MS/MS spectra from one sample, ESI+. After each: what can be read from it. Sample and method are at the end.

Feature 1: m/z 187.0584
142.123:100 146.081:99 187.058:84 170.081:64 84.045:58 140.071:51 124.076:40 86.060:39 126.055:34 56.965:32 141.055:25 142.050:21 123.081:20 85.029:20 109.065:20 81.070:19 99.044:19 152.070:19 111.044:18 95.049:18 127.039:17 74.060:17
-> By mass alone: 142.050 C6H8NO3+, 85.029 C4H5O2+, 84.045 C4H6NO+, 81.070 C6H9+. Commonly read as 84.045 (glutamate or glutamine fragment), though other structures fit. Formula: undetermined. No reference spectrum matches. Eluted at 24 s.

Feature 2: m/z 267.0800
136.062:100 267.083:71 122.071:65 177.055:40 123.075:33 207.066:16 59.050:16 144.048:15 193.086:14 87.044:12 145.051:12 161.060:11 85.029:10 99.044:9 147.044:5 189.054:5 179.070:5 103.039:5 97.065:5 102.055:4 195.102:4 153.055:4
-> By mass alone: 87.044 C4H7O2+, 85.029 C4H5O2+, 59.050 C3H7O+. Formula: undetermined. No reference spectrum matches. Eluted at 24 s.

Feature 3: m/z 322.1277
322.128:100[precursor] 160.076:72[C10H10NO+] 85.029:22[C4H5O2+] 142.067:16 109.028:15[C6H5O2+] 141.054:14[C7H9O3+] 144.081:12[C10H10N+] 161.019:9 97.029:8[C5H5O2+] 142.057:7 158.060:7[C10H8NO+] 69.034:5[C4H5O+] 99.044:4[C5H7O2+] 110.031:4 87.044:4[C4H7O2+] 127.039:4[C6H7O3+] 145.050:4[C6H9O4+] 143.071:3 161.079:3 183.014:3 81.034:2 97.065:2
-> C16H20NO6+; most likely C16H19NO6 as [M+H]+. No structure assigned. Eluted at 25 s.

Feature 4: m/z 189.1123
95.049:100[C6H7O+ (C3H10O3 lost)] 153.091:49[C9H13O2+ (2 H2O lost)] 109.065:43[C7H9O+ (C2H8O3 lost)] 142.123:26 171.063:22 93.070:17[C7H9+ (C2H8O4 lost)] 111.081:16[C7H11O+ (C2H6O3 lost)] 162.055:11 170.081:10 144.102:10 84.960:10 84.045:10 83.049:9[C5H7O+] 113.060:8[C6H9O2+ (C3H8O2 lost)] 87.044:8[C4H7O2+] 135.081:8[C9H11O+ (3 H2O lost)] 96.053:7 86.097:7 171.102:7[C9H15O3+ (H2O lost)] 159.033:7 124.076:6 154.095:6
-> C9H17O4+; most likely C9H16O4 as [M+H]+. No structure assigned. Eluted at 25 s.

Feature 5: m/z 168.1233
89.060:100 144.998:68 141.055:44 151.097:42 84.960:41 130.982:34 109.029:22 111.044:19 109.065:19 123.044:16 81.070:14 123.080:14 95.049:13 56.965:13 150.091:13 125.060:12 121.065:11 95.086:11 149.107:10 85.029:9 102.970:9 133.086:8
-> C6H18NO4+; most likely C6H14O4 as [M+NH4]+. No structure assigned. Some main peaks are unassigned, so the spectrum may be mixed. Eluted at 25 s.

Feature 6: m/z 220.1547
167.070:100 185.081:87 81.034:58[C5H5O+] 173.012:58 99.044:48[C5H7O2+] 191.023:45 85.029:38[C4H5O2+] 125.060:38[C7H9O2+ (C3H13NO2 lost)] 97.065:37[C6H9O+] 83.049:32[C5H7O+] 139.075:32[C8H11O2+ (C2H11NO2 lost)] 87.044:28[C4H7O2+] 103.039:26[C4H7O3+] 104.107:25 113.060:24[C6H9O2+] 141.055:22 95.049:21[C6H7O+] 121.065:21[C8H9O+ (C2H13NO3 lost)] 71.049:21[C4H7O+] 149.060:19 161.060:18 109.065:18[C7H9O+]
-> Tentative composition C10H22NO4+. This scan alone may not settle the call. Eluted at 26 s.

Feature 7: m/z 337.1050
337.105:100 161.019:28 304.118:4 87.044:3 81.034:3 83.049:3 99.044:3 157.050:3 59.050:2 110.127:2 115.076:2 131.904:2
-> Tentative composition C18H18NaO5+. This scan alone may not settle the call. Eluted at 26 s.

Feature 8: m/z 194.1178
194.118:100[precursor] 135.044:39[C8H7O2+ (C3H9N lost)] 108.081:14[C7H10N+ (C4H6O2 lost)] 58.066:13[C3H8N+] 87.044:11[C4H7O2+] 99.044:8[C5H7O2+ (C6H9N lost)] 173.012:6 136.047:4 89.060:4 191.023:4 59.050:4[C3H7O+] 107.086:3[C8H11+ (C3H5NO2 lost)] 135.080:3[C9H11O+ (C2H5NO lost)] 56.965:3 107.049:2[C7H7O+ (C4H9NO lost)] 140.079:2 138.066:2 149.097:2[C10H13O+ (CH3NO lost)] 71.049:2[C4H7O+] 158.090:2 176.107:2[C11H14NO+ (H2O lost)] 170.973:1
-> C11H16NO2+; most likely C11H15NO2 as [M+H]+. No structure assigned. Eluted at 27 s.

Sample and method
Sample origin: Homo sapiens
Acquired on: Q Exactive
Run details: time: day 2; material: arm skin swab; method: C18 reverse phase, positive ESI, Q Exactive; extract: ethanol-water (9:1)
